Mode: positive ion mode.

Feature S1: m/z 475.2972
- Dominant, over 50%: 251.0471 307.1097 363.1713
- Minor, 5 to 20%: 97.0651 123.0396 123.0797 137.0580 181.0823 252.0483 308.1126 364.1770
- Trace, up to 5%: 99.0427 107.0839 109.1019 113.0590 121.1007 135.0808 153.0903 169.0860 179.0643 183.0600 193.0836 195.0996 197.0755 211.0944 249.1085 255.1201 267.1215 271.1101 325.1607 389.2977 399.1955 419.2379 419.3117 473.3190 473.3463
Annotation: C28H44O4P+; most likely C28H43O4P as [M+H]+. No structure assigned. tR 499 s.

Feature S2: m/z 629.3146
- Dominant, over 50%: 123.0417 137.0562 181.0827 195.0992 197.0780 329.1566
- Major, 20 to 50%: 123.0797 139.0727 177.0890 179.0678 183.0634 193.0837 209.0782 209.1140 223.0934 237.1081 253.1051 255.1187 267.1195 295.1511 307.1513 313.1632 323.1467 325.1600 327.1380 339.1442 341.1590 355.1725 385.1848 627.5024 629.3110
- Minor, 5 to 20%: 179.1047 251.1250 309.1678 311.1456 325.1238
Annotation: Not annotated. tR 588 s.

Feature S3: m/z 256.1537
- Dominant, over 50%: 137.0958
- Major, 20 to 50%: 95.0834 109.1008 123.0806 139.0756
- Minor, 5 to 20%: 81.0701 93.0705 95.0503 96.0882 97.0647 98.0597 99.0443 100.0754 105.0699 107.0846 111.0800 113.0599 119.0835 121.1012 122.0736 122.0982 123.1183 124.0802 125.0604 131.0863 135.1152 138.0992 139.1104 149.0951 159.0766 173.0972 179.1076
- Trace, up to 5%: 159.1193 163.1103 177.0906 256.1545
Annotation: Fragments with one fitting formula: 137.0958 C9H13O+, 121.1012 C9H13+, 111.0800 C7H11O+, 109.1008 C8H13+, 107.0846 C8H11+, 105.0699 C8H9+, 100.0754 C5H10NO+, 99.0443 C5H7O2+, 98.0597 C5H8NO+, 97.0647 C6H9O+, 81.0701 C6H9+. tR 575 s.

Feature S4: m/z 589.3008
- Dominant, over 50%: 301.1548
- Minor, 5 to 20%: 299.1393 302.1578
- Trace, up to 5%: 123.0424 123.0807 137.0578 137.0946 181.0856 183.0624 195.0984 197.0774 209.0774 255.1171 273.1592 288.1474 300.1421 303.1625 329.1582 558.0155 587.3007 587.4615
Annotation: Best ion formula, uncertain: C33H41N4O6+. This scan alone may not settle the call. tR 568 s.

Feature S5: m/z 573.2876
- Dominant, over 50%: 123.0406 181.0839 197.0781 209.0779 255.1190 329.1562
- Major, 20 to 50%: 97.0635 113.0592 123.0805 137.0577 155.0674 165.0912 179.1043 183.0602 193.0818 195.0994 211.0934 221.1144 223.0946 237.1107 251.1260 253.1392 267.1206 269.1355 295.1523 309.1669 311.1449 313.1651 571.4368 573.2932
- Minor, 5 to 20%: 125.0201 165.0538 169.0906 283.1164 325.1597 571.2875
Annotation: Fragments with one fitting formula: 113.0592 C6H9O2+. tR 559 s.

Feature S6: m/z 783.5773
- Dominant, over 50%: 355.2629 [C24H35O2+]
- Major, 20 to 50%: 356.2662
- Minor, 5 to 20%: 337.2534 357.2777 [C24H37O2+] 373.2743
- Trace, up to 5%: 123.0415 147.1165 159.1161 161.1320 181.0828 193.0829 193.1196 195.0972 197.0772 213.1638 221.1549 227.1784 245.1534 247.1682 259.1715 261.1862 273.1838 319.2434 338.2561 339.2668 353.2484 358.2817 374.2762 711.5352 729.5417 730.5506
Annotation: [M+H]+ of C48H78O8; a weak lead is CC(CCC(=O)O)C1CCC2C3C(O)CC4CC(OC(=O)CCC(C)C5CCC6C7C(O)CC8CC(O)CCC8(C)C7CC(O)C56C)CCC4(C)C3CCC12C or something close to it. tR 479 s.
Chance of each structure for C48H78O8 [M+H]+: CC(CCC(=O)O)C1CCC2C3C(O)CC4CC(OC(=O)CCC(C)C5CCC6C7C(O)CC8CC(O)CCC8(C)C7CC(O)C56C)CCC4(C)C3CCC12C, p=25%; CC(CCC(=O)OC1CCC2(C)C(C1)CC(O)C1C2CC(O)C2(C)C(C(C)CCC(=O)O)CCC12)C1CCC2C3CCC4CC(O)CCC4(C)C3CC(O)C12C, p=12%; CC(CCC(=O)OC1CCC2(C)C(C1)CC(O)C1C2CC(O)C2(C)C(C(C)CCC(=O)O)CCC12)C1CCC2C3C(O)CC4CC(O)CCC4(C)C3CCC12C, p=7%; not listed, p=56%

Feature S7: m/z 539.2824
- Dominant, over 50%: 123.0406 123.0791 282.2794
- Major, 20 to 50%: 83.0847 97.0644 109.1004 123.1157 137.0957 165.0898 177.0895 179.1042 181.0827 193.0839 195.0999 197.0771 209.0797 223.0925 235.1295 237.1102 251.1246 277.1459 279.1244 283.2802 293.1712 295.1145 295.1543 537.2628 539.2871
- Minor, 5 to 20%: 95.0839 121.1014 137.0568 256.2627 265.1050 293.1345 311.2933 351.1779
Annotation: Fragments with one fitting formula: 137.0957 C9H13O+, 123.1157 C9H15+, 109.1004 C8H13+, 97.0644 C6H9O+, 83.0847 C6H11+. tR 607 s.

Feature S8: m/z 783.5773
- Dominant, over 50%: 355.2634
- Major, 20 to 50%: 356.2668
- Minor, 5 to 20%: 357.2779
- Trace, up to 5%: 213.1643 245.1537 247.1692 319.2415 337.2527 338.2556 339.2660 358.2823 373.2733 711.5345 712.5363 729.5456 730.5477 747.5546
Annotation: Best ion formula, uncertain: C48H79O8+. tR 519 s.

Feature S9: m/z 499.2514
- Dominant, over 50%: 123.0409 123.0807 181.0826 [C8H14NaO3+] 209.0786 237.1095 [C11H18NaO4+] 255.1197
- Major, 20 to 50%: 95.0850 [C7H11+] 97.0640 [C6H9O+] 109.1018 111.0805 [C7H11O+] 113.0590 [C6H9O2+] 123.1171 [C9H15+] 124.0857 125.0584 [C7H9O2+] 137.0580 137.0965 [C9H13O+] 139.0737 153.0896 [C9H13O2+] 163.0725 [C8H12NaO2+] 177.0889 179.0663 [C8H12NaO3+] 179.1052 [C11H15O2+] 183.0633 193.0836 [C9H14NaO3+] 195.0981 [C9H16NaO3+] 197.0781 [C8H14NaO4+] 223.0932 [C10H16NaO4+] 235.1301 [C12H20NaO3+] 239.0883 [C10H16NaO5+] 251.1240 [C12H20NaO4+] 253.1055 [C13H17O5+] 295.1493 [C14H24NaO5+] 309.1666 [C15H26NaO5+ loss of C8H14O5] 369.1858 [C17H30NaO7+ loss of C6H10O3] 497.2673 499.2540 [C23H40NaO10+ (precursor)]
Annotation: Best ion formula, uncertain: C23H40NaO10+. tR 610 s.

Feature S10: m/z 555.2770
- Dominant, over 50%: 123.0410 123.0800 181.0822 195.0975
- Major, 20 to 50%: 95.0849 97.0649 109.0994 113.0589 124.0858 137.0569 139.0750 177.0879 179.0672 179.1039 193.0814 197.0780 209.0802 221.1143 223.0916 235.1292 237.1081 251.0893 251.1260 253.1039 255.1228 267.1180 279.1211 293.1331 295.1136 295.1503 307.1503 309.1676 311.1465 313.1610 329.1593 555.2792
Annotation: Fragments with one fitting formula: 139.0750 C8H11O2+, 97.0649 C6H9O+, 95.0849 C7H11+. tR 598 s.

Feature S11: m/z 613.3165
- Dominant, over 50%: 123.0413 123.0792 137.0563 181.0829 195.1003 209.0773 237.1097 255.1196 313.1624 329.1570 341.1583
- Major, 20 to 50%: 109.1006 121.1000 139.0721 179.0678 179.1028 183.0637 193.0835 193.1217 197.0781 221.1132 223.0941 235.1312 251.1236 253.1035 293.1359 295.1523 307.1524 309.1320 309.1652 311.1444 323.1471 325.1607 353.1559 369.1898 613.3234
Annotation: Fragments with one fitting formula: 121.1000 C9H13+, 109.1006 C8H13+. tR 611 s.

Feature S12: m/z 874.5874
- Dominant, over 50%: 464.2827
- Major, 20 to 50%: 465.2852
- Minor, 5 to 20%: 97.0644 [C6H9O+] 123.0405 123.0798 126.0214 [C2H8NO3S+] 137.0565 139.0735 179.1022 181.0849 [C10H13O3+] 195.0981 197.0794 [C10H13O4+] 207.0990 209.0775 211.0930 221.1142 237.1113 [C13H17O4+] 251.1259 [C14H19O4+] 253.1049 [C13H17O5+] 267.1180 [C18H19S+] 269.1373 [C14H21O5+] 283.1131 [C18H19OS+] 285.1281 295.1504 [C20H23S+] 311.1469 [C16H23O6+] 325.1578 [C24H21O+] 339.2686 357.2784 [C24H37O2+] 399.1939 [C27H27O3+] 453.2137 [C20H37O9S+] 455.2272 457.2086 459.2210 466.2872 499.2492 [C29H39O5S+] 821.5603
Annotation: [M+H]+ of C50H83NO9S; a weak lead is CC(CCC(=O)OC1CCC2(C)C(C1)CC(O)C1C2CCC2(C)C(C(C)CCC(=O)NCCS(=O)(=O)O)CCC12)C1CCC2C3C(O)CC4CC(O)CCC4(C)C3CCC12C or something close to it. This scan alone may not settle the call. tR 506 s.
Chance of each structure for C50H83NO9S [M+H]+: CC(CCC(=O)OC1CCC2(C)C(CCC3C2CC(O)C2(C)C(C(C)CCC(=O)NCCS(=O)(=O)O)CCC32)C1)C1CCC2C3C(O)CC4CC(O)CCC4(C)C3CCC12C, p=17%; CC(CCC(=O)OC1CCC2(C)C(C1)CC(O)C1C2CCC2(C)C(C(C)CCC(=O)NCCS(=O)(=O)O)CCC12)C1CCC2C3C(O)CC4CC(O)CCC4(C)C3CCC12C, p=13%; CC(CCC(=O)OC1CCC2(C)C(CCC3C2CC(O)C2(C)C(C(C)CCC(=O)NCCS(=O)(=O)O)CCC32)C1)C1CCC2C3CCC4CC(O)CCC4(C)C3CC(O)C12C (in silico), p=3%; not listed, p=67%

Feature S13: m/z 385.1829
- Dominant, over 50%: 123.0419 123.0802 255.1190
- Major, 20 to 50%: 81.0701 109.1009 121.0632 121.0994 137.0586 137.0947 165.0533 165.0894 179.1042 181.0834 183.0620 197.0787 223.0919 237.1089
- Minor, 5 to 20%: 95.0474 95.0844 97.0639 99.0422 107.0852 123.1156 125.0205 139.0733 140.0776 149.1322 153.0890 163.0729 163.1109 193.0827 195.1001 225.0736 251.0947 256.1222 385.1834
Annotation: Fragments with one fitting formula: 163.1109 C11H15O+, 149.1322 C11H17+, 109.1009 C8H13+, 107.0852 C8H11+, 81.0701 C6H9+. tR 598 s.

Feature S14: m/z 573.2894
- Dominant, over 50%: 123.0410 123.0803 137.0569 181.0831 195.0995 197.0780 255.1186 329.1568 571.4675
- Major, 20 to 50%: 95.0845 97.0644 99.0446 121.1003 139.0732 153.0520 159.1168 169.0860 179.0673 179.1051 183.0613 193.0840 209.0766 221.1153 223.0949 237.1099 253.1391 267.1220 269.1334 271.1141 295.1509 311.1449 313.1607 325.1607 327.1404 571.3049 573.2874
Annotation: Fragments with one fitting formula: 159.1168 C12H15+, 121.1003 C9H13+, 97.0644 C6H9O+, 95.0845 C7H11+. tR 603 s.

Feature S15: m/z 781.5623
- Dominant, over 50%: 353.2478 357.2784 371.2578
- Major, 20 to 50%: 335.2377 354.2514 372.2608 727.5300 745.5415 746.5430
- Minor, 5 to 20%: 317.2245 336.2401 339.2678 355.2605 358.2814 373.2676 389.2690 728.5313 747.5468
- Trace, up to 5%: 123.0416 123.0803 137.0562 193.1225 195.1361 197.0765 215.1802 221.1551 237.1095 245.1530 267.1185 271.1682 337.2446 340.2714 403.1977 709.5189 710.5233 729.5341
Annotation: C48H77O8+; most likely C48H76O8 as [M+H]+. No structure assigned. tR 492 s.

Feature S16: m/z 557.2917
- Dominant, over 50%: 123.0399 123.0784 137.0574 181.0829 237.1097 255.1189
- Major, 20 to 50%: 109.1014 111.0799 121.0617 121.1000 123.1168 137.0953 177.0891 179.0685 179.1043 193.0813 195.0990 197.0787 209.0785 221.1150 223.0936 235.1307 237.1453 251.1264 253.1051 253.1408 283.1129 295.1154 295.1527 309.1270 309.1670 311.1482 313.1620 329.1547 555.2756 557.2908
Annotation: Fragments with one fitting formula: 137.0953 C9H13O+, 123.1168 C9H15+, 111.0799 C7H11O+, 109.1014 C8H13+. tR 607 s.

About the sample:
Organism listed for the study: Homo sapiens
Mass spectrometer: maXis
Extract: ethanol
Method: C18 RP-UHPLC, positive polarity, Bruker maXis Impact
Study: CIAO C18-LC-MS/MS Positive Polarity
Keywords: fecal, plasma, food
